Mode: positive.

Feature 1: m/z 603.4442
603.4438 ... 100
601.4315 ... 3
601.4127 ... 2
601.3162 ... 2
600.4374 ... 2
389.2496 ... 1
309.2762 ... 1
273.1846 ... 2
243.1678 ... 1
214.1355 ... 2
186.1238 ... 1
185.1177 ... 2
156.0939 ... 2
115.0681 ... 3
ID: The ion is C31H64NaO9+. This ion alone may not settle the call. RT = 328 s

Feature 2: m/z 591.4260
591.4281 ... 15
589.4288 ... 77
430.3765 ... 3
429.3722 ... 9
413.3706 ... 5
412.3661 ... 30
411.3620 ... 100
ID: Ion C35H59O7+, likely [M+H]+ of C35H58O7; structure open. RT = 316 s

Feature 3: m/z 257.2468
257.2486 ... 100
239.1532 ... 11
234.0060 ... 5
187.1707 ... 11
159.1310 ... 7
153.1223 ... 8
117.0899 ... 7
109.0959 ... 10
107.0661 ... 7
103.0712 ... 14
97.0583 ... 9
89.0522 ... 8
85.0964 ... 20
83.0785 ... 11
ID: The ion is C16H33O2+. A better scan would help confirm this. RT = 326 s

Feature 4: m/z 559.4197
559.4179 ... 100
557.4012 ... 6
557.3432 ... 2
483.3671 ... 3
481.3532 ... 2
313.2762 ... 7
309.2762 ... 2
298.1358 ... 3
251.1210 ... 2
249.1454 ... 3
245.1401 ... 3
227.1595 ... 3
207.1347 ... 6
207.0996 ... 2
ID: Ion formula probably C29H60NaO8+. This ion alone may not settle the call. RT = 329 s

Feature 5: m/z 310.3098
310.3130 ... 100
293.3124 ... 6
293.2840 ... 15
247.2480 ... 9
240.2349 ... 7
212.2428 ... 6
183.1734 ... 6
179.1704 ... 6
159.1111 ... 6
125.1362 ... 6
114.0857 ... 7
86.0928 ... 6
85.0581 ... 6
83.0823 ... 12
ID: Losses from the precursor: NH3 to 293.2840. RT = 334 s

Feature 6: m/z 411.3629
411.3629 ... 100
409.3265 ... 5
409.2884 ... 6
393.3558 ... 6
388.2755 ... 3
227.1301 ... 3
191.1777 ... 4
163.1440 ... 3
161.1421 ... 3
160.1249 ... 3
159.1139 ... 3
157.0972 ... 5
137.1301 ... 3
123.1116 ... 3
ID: Ion formula probably C29H47O+. A better scan would help confirm this. RT = 315 s

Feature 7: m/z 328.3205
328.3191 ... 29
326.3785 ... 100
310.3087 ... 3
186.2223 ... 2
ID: Ion formula probably C20H42NO2+. Much of the strong signal is not assigned to this ion. RT = 334 s

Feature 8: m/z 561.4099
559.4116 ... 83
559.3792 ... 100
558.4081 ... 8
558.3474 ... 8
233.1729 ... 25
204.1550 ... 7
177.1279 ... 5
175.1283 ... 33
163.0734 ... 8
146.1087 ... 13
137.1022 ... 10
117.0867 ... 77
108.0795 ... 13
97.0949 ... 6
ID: Ion formula probably C34H57O6+. A better scan would help confirm this. Much of the strong signal is not assigned to this ion. RT = 316 s

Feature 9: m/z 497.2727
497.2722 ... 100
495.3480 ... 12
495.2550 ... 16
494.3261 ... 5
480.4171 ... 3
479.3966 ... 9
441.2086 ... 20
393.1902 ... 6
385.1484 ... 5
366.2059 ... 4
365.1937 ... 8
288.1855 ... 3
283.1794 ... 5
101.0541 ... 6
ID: Losses from the precursor: C4H8 to 441.2086. RT = 314 s

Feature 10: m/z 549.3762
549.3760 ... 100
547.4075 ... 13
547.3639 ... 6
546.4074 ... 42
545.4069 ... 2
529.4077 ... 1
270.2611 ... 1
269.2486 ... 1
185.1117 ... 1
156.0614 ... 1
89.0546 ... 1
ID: Ion formula probably C32H53O7+. A better scan would help confirm this. RT = 314 s

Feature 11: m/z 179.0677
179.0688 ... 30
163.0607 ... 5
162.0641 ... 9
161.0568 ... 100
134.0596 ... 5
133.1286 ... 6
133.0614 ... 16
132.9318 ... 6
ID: Tentative formulas, best first: C8H12NaO3+ 0.24. Losses from the precursor: H2O to 161.0568, CH2O2 to 133.0614. RT = 313 s

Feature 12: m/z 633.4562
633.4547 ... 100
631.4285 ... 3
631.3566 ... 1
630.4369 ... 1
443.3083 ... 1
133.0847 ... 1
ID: Ion formula probably C32H66NaO10+. This ion alone may not settle the call. RT = 306 s

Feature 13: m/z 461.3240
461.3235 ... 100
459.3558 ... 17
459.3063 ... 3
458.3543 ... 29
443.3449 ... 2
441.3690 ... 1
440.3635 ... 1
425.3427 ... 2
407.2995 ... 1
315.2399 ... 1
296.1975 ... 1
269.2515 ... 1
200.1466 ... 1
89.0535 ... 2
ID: Ion formula probably C28H45O5+. A better scan would help confirm this. RT = 315 s

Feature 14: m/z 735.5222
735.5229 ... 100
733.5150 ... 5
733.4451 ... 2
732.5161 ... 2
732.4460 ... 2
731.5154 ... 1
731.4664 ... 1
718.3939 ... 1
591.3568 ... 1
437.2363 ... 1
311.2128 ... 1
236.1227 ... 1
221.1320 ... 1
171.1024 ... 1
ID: Ion formula probably C37H76NaO12+. This ion alone may not settle the call. RT = 325 s

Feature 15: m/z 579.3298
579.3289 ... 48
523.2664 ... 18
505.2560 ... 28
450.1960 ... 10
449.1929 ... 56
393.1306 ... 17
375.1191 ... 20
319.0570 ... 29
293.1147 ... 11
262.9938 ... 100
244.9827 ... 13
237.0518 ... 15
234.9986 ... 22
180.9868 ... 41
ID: Ion formula probably C28H52O10P+. Confidence 0.67. RT = 319 s.
Assigned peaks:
m/z 579.3289 C28H52O10P+ (precursor)
m/z 523.2664 C24H44O10P+ (loss of C4H8)
m/z 505.2560 C24H42O9P+ (loss of C4H10O)
m/z 449.1929 C20H34O9P+
m/z 393.1306 C16H26O9P+
m/z 244.9827 C8H6O7P+
m/z 234.9986 C7H8O7P+

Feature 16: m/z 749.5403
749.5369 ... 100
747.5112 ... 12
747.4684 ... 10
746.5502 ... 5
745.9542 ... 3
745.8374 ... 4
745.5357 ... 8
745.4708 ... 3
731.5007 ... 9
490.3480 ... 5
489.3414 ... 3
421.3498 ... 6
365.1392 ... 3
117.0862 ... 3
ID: Ion formula probably C38H78NaO12+. This ion alone may not settle the call. RT = 336 s

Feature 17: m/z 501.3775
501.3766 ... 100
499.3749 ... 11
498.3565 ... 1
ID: Ion formula probably C26H54NaO7+. This ion alone may not settle the call. RT = 312 s

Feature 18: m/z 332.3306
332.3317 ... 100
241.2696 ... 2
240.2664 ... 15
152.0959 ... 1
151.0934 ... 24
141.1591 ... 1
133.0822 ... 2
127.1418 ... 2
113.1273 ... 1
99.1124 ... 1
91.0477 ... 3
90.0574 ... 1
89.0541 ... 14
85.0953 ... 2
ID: The ion is C23H42N+. RT = 305 s

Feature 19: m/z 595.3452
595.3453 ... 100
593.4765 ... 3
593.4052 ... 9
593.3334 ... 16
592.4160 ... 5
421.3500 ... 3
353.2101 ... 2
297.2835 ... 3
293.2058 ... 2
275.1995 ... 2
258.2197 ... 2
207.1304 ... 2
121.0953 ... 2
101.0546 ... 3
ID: Ion formula probably C30H52NaO10+. This ion alone may not settle the call. RT = 336 s

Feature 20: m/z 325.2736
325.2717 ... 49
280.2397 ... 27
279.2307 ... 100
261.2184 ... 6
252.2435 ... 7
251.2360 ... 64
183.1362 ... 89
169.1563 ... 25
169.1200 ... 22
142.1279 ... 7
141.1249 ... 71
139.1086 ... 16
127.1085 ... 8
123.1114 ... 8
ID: A weak lead: FA 18:2;O ethyl ester, C20H36O3, [M+H]+. Confidence 0.50. RT = 322 s.
Assigned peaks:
m/z 325.2717 C20H37O3+ (precursor)
m/z 279.2307 C18H31O2+ (loss of C2H6O)
m/z 261.2184 C18H29O+ (loss of C2H8O2)
m/z 251.2360 C17H31O+ (loss of C3H6O2)
m/z 183.1362 C11H19O2+
m/z 169.1563 C11H21O+
m/z 169.1200 C10H17O2+

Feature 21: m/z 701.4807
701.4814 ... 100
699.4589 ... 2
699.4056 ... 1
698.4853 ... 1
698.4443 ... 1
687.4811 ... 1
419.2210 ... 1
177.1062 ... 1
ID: Ion formula probably C36H70NaO11+. A better scan would help confirm this. RT = 327 s

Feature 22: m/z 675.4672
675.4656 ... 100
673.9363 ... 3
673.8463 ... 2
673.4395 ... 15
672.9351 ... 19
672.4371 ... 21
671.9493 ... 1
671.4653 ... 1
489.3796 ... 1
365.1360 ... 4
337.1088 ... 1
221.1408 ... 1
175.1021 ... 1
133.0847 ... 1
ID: Ion formula probably C34H68NaO11+. RT = 325 s

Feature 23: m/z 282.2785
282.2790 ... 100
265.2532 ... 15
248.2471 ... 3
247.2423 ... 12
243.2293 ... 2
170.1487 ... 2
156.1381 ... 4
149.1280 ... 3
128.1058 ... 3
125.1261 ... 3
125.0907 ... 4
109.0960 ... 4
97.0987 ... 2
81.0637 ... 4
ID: The ion is C18H36NO+. RT = 313 s

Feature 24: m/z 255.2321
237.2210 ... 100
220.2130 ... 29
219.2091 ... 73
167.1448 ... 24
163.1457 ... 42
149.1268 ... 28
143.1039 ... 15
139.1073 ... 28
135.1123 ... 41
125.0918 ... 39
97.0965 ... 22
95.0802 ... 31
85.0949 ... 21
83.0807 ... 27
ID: The ion is C16H31O2+. Much of the strong signal is not assigned to this ion. RT = 311 s

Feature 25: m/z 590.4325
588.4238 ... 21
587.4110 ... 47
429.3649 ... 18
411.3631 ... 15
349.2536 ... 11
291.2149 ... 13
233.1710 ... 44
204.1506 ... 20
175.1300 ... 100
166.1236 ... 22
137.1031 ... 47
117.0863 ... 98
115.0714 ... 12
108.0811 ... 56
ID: Low-mass fragments fit 166.1236 C10H16NO+, 108.0811 C7H10N+. RT = 324 s

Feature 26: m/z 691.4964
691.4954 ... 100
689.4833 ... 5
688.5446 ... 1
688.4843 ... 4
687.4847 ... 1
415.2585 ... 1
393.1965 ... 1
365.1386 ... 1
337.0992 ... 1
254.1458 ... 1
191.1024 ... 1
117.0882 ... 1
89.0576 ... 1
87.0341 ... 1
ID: Ion formula probably C35H72NaO11+. This ion alone may not settle the call. RT = 326 s

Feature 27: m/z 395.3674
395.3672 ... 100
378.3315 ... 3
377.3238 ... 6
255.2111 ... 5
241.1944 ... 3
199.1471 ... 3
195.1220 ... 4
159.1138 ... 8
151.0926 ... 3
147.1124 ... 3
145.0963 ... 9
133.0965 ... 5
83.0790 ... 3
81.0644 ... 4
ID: Ion formula probably C29H47+. A better scan would help confirm this. RT = 307 s

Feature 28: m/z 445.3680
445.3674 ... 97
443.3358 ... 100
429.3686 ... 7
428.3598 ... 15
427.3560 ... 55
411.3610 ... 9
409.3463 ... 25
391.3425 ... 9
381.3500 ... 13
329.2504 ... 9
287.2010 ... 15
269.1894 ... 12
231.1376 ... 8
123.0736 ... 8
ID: Ion formula probably C29H49O3+. RT = 335 s

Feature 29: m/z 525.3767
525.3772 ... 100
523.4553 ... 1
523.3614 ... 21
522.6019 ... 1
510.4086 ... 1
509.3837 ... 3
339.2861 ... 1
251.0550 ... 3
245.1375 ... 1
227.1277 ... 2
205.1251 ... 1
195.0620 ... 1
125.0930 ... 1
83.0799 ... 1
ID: Ion formula probably C28H54NaO7+. A better scan would help confirm this. RT = 331 s

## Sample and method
Organism or sample type: Homo sapiens
Acquired on: maXis
Clinical group: healthy
Material: skin
Dataset: DrugMetabolism
